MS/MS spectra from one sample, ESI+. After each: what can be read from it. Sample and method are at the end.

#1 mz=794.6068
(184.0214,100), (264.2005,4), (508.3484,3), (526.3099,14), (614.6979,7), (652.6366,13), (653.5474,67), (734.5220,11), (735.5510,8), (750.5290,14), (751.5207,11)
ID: Best ion formula, uncertain: C46H85NO7P+. This scan alone may not settle the call. Some main peaks are unassigned, so the spectrum may be mixed. Retention 21.4 min.

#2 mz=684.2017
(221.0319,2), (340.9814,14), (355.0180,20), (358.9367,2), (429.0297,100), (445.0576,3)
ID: Likely siloxane background ion. This scan alone may not settle the call. Confidence 0.93. Retention 21.6 min.

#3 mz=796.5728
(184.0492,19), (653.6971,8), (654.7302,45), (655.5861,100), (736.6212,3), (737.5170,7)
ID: Best ion formula, uncertain: C45H81NO8P+. What was isolated is the M+2 isotope of that ion. Retention 21.6 min.

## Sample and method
Sample origin: Homo sapiens
Acquired on: LTQ Orbitrap Velos
This injection: treatment: Zika virus infection; strain: Huh7 cell line; time: 48 h post infection; method: positive ion mode lipidomics, LC-MS/MS; material: cultured cells (lipid extract)
Data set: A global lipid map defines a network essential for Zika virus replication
